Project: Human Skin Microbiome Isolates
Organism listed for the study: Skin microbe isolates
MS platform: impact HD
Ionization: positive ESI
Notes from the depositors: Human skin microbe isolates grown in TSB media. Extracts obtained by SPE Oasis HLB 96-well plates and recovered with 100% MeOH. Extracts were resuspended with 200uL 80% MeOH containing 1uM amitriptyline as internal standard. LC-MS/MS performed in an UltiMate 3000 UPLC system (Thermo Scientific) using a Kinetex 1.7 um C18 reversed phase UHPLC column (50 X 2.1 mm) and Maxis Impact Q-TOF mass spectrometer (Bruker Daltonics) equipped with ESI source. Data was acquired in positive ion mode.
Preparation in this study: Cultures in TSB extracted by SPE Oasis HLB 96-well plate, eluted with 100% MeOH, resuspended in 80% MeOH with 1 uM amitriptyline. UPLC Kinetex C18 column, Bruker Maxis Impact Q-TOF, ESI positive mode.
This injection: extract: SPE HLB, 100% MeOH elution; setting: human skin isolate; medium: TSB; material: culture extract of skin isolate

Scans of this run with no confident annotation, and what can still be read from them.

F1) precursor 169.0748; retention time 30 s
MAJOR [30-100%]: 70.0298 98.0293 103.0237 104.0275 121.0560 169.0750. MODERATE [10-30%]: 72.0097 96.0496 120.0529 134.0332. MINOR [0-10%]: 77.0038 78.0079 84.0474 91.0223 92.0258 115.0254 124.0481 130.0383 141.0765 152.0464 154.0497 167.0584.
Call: Fragments with one fitting formula: 154.0497 C7H8NO3+.

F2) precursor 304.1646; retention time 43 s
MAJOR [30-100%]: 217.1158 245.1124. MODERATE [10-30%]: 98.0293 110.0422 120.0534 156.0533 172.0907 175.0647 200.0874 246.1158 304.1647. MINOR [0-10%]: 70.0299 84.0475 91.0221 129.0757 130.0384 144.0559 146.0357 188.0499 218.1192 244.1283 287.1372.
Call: Probably not a sample metabolite as such: magnesium adduct ion, MgC14H29O3Cl+. (p = 0.91)

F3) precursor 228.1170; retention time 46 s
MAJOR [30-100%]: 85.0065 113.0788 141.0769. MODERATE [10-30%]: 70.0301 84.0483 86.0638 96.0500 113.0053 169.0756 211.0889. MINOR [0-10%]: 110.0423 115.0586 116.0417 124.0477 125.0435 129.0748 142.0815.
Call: Losses from the precursor: NH3 to 211.0889.

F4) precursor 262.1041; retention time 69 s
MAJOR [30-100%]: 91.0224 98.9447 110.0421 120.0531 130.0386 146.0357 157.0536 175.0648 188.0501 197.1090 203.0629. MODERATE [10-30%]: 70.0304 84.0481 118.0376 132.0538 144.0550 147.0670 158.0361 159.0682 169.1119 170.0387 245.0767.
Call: Losses from the precursor: NH3 to 245.0767. Fragments with one fitting formula: 147.0670 C7H7N4+.

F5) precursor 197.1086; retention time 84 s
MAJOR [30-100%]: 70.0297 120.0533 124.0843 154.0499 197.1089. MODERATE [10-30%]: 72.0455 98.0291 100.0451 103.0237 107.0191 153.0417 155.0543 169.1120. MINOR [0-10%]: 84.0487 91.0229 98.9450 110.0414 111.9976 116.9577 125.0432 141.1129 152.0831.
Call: No annotation.

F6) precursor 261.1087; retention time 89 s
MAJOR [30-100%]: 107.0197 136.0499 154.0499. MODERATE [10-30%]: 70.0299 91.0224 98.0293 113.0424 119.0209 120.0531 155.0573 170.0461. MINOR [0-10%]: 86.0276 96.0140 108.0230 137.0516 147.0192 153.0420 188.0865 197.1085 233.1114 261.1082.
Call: Losses from the precursor: C3H9NO2 to 170.0461. Fragments with one fitting formula: 154.0499 C7H8NO3+.

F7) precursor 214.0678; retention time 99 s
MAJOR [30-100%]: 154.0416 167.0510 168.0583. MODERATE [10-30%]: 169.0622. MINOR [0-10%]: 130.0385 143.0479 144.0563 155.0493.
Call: Probably not a sample metabolite as such: calcium adduct ion, CaC12H14O+. (p = 0.53)

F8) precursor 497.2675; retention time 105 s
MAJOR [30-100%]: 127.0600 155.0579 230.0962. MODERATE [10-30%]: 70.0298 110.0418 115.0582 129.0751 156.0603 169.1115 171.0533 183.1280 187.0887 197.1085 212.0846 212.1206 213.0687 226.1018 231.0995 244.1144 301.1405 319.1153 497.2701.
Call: Unassigned.

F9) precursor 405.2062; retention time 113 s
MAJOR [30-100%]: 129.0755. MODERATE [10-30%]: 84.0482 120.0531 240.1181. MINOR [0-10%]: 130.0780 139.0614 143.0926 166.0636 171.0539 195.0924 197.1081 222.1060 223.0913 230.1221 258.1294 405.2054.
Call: Probably not a sample metabolite as such: magnesium adduct ion, MgC14H34N2O8Na+. (p = 0.58)

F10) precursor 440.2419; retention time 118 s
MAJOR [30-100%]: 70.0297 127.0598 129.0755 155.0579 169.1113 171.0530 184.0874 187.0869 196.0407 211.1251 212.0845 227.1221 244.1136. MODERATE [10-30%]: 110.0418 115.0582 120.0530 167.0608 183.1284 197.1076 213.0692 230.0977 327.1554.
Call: Fragments with one fitting formula: 167.0608 C11H7N2+.

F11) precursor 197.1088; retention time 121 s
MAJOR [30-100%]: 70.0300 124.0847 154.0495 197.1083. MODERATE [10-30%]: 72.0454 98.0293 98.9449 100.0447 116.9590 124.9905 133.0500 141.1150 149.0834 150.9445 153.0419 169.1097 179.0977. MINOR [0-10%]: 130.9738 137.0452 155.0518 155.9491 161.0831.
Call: Losses from the precursor: H2O to 179.0977.

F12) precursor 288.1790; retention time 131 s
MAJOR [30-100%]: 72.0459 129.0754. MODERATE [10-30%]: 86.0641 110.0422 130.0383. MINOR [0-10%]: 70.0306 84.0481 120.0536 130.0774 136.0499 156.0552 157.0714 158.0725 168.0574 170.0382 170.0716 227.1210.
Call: Probably not a sample metabolite as such: magnesium adduct ion, MgC13H28O5+. (p = 0.64)

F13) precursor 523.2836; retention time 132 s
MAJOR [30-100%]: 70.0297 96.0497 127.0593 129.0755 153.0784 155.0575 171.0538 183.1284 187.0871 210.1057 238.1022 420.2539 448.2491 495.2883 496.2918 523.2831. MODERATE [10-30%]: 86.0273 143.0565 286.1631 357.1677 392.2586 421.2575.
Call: Losses from the precursor: CO to 495.2883.

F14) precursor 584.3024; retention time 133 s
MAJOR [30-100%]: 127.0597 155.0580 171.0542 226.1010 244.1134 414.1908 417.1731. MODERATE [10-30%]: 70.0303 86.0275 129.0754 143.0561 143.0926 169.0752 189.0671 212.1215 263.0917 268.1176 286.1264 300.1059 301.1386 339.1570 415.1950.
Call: Fragments with one fitting formula: 143.0926 C5H11N4O+.

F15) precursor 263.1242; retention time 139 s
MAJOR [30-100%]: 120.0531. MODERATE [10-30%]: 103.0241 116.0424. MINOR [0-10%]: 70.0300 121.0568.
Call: Ranked ion formulas (unconfirmed): C10H19N2O6+ 0.09.

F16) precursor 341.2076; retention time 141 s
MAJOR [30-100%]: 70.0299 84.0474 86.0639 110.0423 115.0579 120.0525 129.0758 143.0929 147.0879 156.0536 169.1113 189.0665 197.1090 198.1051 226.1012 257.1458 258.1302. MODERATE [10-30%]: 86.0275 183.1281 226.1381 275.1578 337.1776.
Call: Fragments with one fitting formula: 143.0929 C5H11N4O+.

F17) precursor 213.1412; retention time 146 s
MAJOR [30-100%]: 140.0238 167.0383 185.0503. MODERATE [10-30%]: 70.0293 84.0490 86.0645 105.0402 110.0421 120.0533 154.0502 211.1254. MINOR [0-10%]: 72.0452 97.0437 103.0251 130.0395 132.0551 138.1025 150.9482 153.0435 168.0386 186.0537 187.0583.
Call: No confident match or formula.

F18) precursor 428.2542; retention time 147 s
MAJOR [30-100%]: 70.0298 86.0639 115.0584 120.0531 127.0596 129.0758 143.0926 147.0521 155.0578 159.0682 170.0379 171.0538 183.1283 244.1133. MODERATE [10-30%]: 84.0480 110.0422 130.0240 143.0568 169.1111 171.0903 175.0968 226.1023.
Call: Fragments with one fitting formula: 143.0926 C5H11N4O+.

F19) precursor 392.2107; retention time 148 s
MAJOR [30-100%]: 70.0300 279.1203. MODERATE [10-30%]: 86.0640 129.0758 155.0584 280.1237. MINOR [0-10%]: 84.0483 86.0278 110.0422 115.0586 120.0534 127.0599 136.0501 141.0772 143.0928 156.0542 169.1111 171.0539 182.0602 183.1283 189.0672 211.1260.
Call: Fragments with one fitting formula: 143.0928 C5H11N4O+, 136.0501 C6H6N3O+.

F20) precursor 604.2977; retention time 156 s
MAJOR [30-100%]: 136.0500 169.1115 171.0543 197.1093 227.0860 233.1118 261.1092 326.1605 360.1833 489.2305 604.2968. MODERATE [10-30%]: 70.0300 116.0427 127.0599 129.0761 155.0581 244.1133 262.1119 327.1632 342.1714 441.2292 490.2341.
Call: Fragments with one fitting formula: 136.0500 C6H6N3O+.

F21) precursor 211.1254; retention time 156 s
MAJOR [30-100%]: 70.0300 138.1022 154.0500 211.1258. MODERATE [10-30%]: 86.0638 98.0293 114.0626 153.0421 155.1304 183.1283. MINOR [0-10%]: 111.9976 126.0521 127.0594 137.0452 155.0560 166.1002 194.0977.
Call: Unknown.

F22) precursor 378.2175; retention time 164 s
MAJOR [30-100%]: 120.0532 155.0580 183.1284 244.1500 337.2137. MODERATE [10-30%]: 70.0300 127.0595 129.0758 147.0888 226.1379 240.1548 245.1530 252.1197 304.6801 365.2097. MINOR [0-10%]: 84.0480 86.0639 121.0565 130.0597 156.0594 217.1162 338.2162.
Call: Not annotated.
